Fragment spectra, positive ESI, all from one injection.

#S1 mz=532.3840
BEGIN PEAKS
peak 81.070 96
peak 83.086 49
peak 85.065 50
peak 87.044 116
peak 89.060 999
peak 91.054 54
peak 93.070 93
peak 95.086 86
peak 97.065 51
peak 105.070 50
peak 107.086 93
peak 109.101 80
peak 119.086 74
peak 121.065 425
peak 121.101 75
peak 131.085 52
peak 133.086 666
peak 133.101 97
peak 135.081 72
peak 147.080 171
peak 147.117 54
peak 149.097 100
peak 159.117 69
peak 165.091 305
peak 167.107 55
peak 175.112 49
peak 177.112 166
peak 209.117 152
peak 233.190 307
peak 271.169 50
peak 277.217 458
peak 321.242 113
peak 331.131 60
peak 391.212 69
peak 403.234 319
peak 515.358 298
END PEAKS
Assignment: Likely CC(C)(C)CC(C)(C)c1ccc(OCCOCCOCCOCCOCCOCCOCCO)cc1 (C28H50O8, [M+NH4]+). Likely class: Benzene and substituted derivatives. Eluted at 10.5 min.
Fragment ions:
  81.070 = C6H9+
  83.086 = C6H11+
  85.065 = C5H9O+
  87.044 = C4H7O2+
  91.054 = C7H7+
  93.070 = C7H9+
  95.086 = C7H11+
  97.065 = C6H9O+
  105.070 = C8H9+
  107.086 = C8H11+
  109.101 = C8H13+
  119.086 = C9H11+
  121.065 = C8H9O+
  121.101 = C9H13+
  131.085 = C10H11+
  133.101 = C10H13+
  135.081 = C9H11O+
  147.080 = C10H11O+
  147.117 = C11H15+
  149.097 = C10H13O+
  159.117 = C12H15+
  165.091 = C10H13O2+
  167.107 = C10H15O2+
  175.112 = C12H15O+
  209.117 = C12H17O3+
  233.190 = C16H25O+ (*CCOc1ccc(C(C)(C)CC(C)(C)C)cc1)
  271.169 = C18H23O2+
  277.217 = C18H29O2+ (*CCOCCOc1ccc(C(C)(C)CC(C)(C)C)cc1)
  403.234 = C20H35O8+ (*c1ccc(OCCOCCOCCOCCOCCOCCOCCO)cc1)
  515.358 = C28H51O8+
Chance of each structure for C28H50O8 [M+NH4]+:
  72% CC(C)(C)CC(C)(C)c1ccc(OCCOCCOCCOCCOCCOCCOCCO)cc1
  28% none of these

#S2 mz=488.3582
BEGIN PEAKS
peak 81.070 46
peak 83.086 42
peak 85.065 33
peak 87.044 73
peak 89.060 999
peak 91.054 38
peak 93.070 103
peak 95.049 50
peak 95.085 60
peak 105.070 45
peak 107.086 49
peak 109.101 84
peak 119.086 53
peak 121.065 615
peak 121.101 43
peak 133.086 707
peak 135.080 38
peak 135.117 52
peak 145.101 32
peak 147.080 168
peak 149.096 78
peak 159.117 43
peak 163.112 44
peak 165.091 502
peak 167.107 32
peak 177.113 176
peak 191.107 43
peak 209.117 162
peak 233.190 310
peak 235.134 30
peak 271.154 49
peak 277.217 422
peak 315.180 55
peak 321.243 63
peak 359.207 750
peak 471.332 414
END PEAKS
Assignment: Likely CC(C)(C)CC(C)(C)c1ccc(OCCOCCOCCOCCOCCOCCO)cc1 (C26H46O7, [M+NH4]+). Likely class: Benzene and substituted derivatives. Eluted at 10.5 min.
Fragment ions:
  81.070 = C6H9+
  83.086 = C6H11+
  87.044 = C4H7O2+
  93.070 = C7H9+
  95.049 = C6H7O+
  95.085 = C7H11+
  105.070 = C8H9+
  107.086 = C8H11+
  109.101 = C8H13+
  119.086 = C9H11+
  121.065 = C8H9O+
  121.101 = C9H13+
  135.117 = C10H15+
  147.080 = C10H11O+
  149.096 = C10H13O+
  159.117 = C12H15+
  163.112 = C11H15O+
  165.091 = C10H13O2+
  191.107 = C12H15O2+
  209.117 = C12H17O3+
  233.190 = C16H25O+ (*CCOc1ccc(C(C)(C)CC(C)(C)C)cc1)
  271.154 = C14H23O5+
  315.180 = C16H27O6+
  359.207 = C18H31O7+ (*c1ccc(OCCOCCOCCOCCOCCOCCO)cc1)
  471.332 = C26H47O7+
Chance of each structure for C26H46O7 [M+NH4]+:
  77% CC(C)(C)CC(C)(C)c1ccc(OCCOCCOCCOCCOCCOCCO)cc1
  23% none of these

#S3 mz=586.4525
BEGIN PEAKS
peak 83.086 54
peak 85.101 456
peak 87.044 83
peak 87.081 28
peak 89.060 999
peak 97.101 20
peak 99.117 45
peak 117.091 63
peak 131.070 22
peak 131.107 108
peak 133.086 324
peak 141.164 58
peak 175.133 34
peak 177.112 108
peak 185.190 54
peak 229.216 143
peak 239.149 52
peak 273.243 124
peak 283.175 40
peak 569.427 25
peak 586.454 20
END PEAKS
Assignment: Tentatively CCCCCCCCCCCOCCOCCOCCOCCOCCOCCOCCOCCOCCO or a related isomer (C29H60O10, [M+NH4]+). Likely class: Organooxygen compounds. Eluted at 10.6 min.
Fragment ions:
  83.086 = C6H11+
  85.101 = C6H13+
  87.044 = C4H7O2+
  89.060 = C4H9O2+
  99.117 = C7H15+
  117.091 = C6H13O2+
  131.107 = C7H15O2+
  133.086 = C6H13O3+
  141.164 = C10H21+
  177.112 = C8H17O4+
  185.190 = C12H25O+
  229.216 = C14H29O2+
  239.149 = C10H23O6+
  273.243 = C16H33O3+
  586.454 = precursor

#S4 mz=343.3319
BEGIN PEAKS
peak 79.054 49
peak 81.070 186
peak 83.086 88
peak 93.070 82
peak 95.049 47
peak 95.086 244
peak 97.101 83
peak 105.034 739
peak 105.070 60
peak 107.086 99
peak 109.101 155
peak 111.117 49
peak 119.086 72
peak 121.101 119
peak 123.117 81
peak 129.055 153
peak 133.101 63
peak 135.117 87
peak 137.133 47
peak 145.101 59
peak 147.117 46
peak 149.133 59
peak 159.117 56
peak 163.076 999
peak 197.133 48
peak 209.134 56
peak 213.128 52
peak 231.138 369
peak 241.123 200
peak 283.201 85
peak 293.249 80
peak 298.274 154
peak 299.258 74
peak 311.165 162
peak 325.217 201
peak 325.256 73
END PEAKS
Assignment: Tentative composition C20H43N2O2+. This spectrum alone may not be enough to confirm it. Eluted at 10.6 min.

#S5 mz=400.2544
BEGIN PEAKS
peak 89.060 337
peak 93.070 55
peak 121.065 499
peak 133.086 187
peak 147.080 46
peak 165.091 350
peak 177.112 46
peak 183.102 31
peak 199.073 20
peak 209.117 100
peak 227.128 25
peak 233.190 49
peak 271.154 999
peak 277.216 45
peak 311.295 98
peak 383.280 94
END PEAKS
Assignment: Tentative composition C18H40O7P+. What was isolated is the M+1 isotope of that ion. Eluted at 10.5 min.

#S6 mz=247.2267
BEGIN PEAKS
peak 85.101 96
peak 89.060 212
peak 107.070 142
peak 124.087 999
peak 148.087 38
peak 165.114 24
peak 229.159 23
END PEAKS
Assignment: Tentative composition C14H31O3+. A better scan would help confirm this. Eluted at 10.5 min.

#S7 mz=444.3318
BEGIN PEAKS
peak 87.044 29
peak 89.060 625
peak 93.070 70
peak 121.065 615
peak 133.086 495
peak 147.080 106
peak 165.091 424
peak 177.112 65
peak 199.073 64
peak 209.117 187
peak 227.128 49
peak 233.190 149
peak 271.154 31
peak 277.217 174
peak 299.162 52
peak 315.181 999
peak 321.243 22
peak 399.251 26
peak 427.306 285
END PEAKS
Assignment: Likely CC(C)(C)CC(C)(C)c1ccc(OCCOCCOCCOCCOCCO)cc1 (C24H42O6, [M+NH4]+). Likely class: Benzene and substituted derivatives. Eluted at 10.5 min.
Fragment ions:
  93.070 = C7H9+
  121.065 = C8H9O+
  147.080 = C10H11O+
  165.091 = C10H13O2+
  209.117 = C12H17O3+
  227.128 = C12H19O4+
  233.190 = C16H25O+ (*CCOc1ccc(C(C)(C)CC(C)(C)C)cc1)
  315.181 = C16H27O6+ (*c1ccc(OCCOCCOCCOCCOCCO)cc1)
  427.306 = C24H43O6+
Chance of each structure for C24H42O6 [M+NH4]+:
  76% CC(C)(C)CC(C)(C)c1ccc(OCCOCCOCCOCCOCCO)cc1
  24% none of these

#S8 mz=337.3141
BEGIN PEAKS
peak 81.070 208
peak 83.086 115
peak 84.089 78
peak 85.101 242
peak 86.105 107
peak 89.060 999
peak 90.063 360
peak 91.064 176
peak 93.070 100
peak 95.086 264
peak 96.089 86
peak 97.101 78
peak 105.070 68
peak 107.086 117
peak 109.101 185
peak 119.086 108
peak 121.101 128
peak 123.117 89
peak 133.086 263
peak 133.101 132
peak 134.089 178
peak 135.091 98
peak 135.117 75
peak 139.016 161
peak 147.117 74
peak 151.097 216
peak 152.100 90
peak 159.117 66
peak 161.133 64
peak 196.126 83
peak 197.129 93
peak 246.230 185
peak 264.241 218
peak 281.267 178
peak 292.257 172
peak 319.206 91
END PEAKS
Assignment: [M+NH4]+ of C18H38O4; probably Triethylene Glycol Monododecyl Ether, CCCCCCCCCCCCOCCOCCOCCO or a near isomer. What was isolated is the M+1 isotope of that ion. Eluted at 10.5 min.

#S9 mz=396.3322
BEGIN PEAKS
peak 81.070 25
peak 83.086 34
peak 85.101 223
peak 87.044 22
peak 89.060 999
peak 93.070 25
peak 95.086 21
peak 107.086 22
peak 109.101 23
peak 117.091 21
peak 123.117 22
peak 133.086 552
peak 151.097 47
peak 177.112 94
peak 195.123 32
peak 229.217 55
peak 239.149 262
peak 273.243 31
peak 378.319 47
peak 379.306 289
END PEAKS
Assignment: Tentatively 2-[2-[2-[2-(2-decoxyethoxy)ethoxy]ethoxy]ethoxy]ethanol, CCCCCCCCCCOCCOCCOCCOCCOCCO or a related isomer (C20H42O6, [M+NH4]+). Likely class: Organooxygen compounds. Eluted at 10.6 min.
Fragment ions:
  85.101 = C6H13+
  89.060 = C4H9O2+
  133.086 = C6H13O3+
  151.097 = C6H15O4+
  177.112 = C8H17O4+
  239.149 = C10H23O6+
  379.306 = C20H43O6+
Chance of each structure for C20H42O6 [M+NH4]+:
  51% 2-[2-[2-[2-(2-decoxyethoxy)ethoxy]ethoxy]ethoxy]ethanol, CCCCCCCCCCOCCOCCOCCOCCOCCO
  6% CCCCC(C)CCCCOCCOCCOCCOCCOCCO
  5% CCCCCCC(C)CCOCCOCCOCCOCCOCCO
  4% CC(C)CCCCCCCOCCOCCOCCOCCOCCO
  4% CCCCCC(C)CCCOCCOCCOCCOCCOCCO
  30% none of these

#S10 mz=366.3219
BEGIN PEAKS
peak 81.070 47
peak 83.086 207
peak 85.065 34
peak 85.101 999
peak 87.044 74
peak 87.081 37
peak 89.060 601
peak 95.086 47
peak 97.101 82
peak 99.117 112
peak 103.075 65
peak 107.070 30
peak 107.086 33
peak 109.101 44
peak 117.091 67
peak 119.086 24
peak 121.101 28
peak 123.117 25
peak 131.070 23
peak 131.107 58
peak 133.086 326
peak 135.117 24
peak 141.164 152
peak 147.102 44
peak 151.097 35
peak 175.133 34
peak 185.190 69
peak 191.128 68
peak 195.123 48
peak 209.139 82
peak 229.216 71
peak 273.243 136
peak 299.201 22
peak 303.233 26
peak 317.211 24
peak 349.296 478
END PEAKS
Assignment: Neutral losses: NH3 to 349.296. Low-mass fragments fit 141.164 C10H21+, 133.086 C6H13O3+, 131.107 C7H15O2+, 117.091 C6H13O2+, 103.075 C5H11O2+, 99.117 C7H15+, 97.101 C7H13+, 89.060 C4H9O2+, 87.044 C4H7O2+, 85.101 C6H13+, 83.086 C6H11+. Possible markers: 133.086 (polyethylene glycol unit), 89.060 (polyethylene glycol unit). Eluted at 10.6 min.

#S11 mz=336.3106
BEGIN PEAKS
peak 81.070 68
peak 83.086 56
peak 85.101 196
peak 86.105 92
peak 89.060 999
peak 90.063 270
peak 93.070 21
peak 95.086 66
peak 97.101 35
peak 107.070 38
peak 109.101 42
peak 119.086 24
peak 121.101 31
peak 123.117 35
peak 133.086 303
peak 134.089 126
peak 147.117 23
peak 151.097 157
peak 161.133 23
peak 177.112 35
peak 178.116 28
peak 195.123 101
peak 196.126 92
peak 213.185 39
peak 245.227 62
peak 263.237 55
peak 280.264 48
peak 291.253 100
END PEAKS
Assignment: [M+NH4]+ of C18H38O4; probably Triethylene Glycol Monododecyl Ether, CCCCCCCCCCCCOCCOCCOCCO or a near isomer. Eluted at 10.5 min.
Fragment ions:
  81.070 = C6H9+
  83.086 = C6H11+
  85.101 = C6H13+
  95.086 = C7H11+
  109.101 = C8H13+
  151.097 = C6H15O4+
  291.253 = C16H35O4+
Chance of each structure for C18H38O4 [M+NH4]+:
  31% Triethylene Glycol Monododecyl Ether, CCCCCCCCCCCCOCCOCCOCCO
  69% none of these

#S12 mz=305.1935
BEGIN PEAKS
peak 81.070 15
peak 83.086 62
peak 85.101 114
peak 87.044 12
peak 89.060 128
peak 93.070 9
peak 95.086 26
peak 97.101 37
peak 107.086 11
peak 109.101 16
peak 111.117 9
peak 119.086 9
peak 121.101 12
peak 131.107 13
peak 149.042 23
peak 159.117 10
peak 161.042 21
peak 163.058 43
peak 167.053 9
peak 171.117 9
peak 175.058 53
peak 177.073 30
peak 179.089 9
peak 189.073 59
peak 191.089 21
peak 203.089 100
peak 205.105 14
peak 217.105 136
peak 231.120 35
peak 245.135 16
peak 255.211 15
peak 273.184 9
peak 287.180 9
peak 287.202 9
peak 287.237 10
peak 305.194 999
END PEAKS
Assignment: Tentative composition C19H29OS+. A better scan would help confirm this. Eluted at 10.6 min.
Fragment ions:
  81.070 = C6H9+
  83.086 = C6H11+
  85.101 = C6H13+
  93.070 = C7H9+
  95.086 = C7H11+
  97.101 = C7H13+
  107.086 = C8H11+
  109.101 = C8H13+
  111.117 = C8H15+
  119.086 = C9H11+
  121.101 = C9H13+
  149.042 = C9H9S+
  159.117 = C12H15+
  161.042 = C10H9S+
  163.058 = C10H11S+
  167.053 = C9H11OS+
  171.117 = C13H15+
  175.058 = C11H11S+
  177.073 = C11H13S+
  179.089 = C11H15S+
  189.073 = C12H13S+
  191.089 = C12H15S+
  203.089 = C13H15S+
  205.105 = C13H17S+
  217.105 = C14H17S+
  231.120 = C15H19S+
  255.211 = C19H27+
  305.194 = precursor

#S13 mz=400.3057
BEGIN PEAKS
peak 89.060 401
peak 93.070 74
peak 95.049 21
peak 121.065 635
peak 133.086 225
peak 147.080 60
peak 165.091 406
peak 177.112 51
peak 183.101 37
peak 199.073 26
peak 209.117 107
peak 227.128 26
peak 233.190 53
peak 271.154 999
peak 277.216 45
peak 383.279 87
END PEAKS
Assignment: Likely Triton X-45(n=4), CC(C)(C)CC(C)(C)c1ccc(OCCOCCOCCOCCO)cc1 (C22H38O5, [M+NH4]+). Likely class: Benzene and substituted derivatives. Eluted at 10.5 min.
Fragment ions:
  93.070 = C7H9+
  121.065 = C8H9O+
  147.080 = C10H11O+
  165.091 = C10H13O2+
  209.117 = C12H17O3+
  271.154 = C14H23O5+ (*c1ccc(OCCOCCOCCOCCO)cc1)
  383.279 = C22H39O5+
Chance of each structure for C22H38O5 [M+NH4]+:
  79% Triton X-45(n=4), CC(C)(C)CC(C)(C)c1ccc(OCCOCCOCCOCCO)cc1
  21% none of these

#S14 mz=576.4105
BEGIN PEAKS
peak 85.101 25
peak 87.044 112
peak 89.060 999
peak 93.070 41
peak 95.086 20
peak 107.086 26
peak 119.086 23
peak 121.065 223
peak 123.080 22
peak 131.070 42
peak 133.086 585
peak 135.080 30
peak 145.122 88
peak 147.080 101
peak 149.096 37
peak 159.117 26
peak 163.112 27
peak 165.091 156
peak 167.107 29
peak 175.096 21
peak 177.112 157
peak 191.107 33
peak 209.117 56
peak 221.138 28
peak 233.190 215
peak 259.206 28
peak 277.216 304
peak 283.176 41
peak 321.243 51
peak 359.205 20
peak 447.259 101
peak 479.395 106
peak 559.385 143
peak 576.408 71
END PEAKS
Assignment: [M+NH4]+ of C30H54O9; best candidate, uncertain: Anapoe-X-114, CC(C)(C)CC(C)(C)c1ccc(OCCOCCOCCOCCOCCOCCOCCOCCO)cc1. Eluted at 10.5 min.
Fragment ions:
  87.044 = C4H7O2+
  89.060 = C4H9O2+
  93.070 = C7H9+
  121.065 = C8H9O+
  131.070 = C6H11O3+
  133.086 = C6H13O3+
  145.122 = C8H17O2+
  147.080 = C10H11O+
  165.091 = C10H13O2+
  177.112 = C8H17O4+
  209.117 = C12H17O3+
  233.190 = C16H25O+
  277.216 = C18H29O2+
  447.259 = C22H39O9+
  479.395 = C26H55O7+
  559.385 = C30H55O9+
  576.408 = precursor
Chance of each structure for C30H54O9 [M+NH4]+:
  52% Anapoe-X-114, CC(C)(C)CC(C)(C)c1ccc(OCCOCCOCCOCCOCCOCCOCCOCCO)cc1
  11% CCCCCCCCc1ccc(OCCOCCOCCOCCOCCOCCOCCOCCO)cc1
  37% none of these

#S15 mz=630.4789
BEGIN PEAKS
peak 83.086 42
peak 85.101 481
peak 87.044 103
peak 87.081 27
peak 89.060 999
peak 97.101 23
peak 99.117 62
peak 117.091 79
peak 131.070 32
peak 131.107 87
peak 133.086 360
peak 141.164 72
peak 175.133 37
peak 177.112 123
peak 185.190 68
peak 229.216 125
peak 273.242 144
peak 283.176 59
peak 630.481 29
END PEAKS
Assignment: Tentatively CCCCCCCCCCCOCCOCCOCCOCCOCCOCCOCCOCCOCCOCCO or a related isomer (C31H64O11, [M+NH4]+). Likely class: Organooxygen compounds. Eluted at 10.6 min.
Fragment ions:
  83.086 = C6H11+
  85.101 = C6H13+
  87.044 = C4H7O2+
  89.060 = C4H9O2+
  99.117 = C7H15+
  117.091 = C6H13O2+
  131.107 = C7H15O2+
  133.086 = C6H13O3+
  141.164 = C10H21+
  177.112 = C8H17O4+
  185.190 = C12H25O+
  229.216 = C14H29O2+
  273.242 = C16H33O3+
  283.176 = C12H27O7+
  630.481 = precursor

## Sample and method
Source given for the study: environmental samples
MS platform: Q Exactive
Preparation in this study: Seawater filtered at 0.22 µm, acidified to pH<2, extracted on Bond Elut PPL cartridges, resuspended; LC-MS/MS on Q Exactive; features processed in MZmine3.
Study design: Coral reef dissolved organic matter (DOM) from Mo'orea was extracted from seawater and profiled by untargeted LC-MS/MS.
Material: seawater DOM (PPL extract)
Setting: coral reef, Mo'orea
Method: Q Exactive LC-MS/MS, PPL extract
Study: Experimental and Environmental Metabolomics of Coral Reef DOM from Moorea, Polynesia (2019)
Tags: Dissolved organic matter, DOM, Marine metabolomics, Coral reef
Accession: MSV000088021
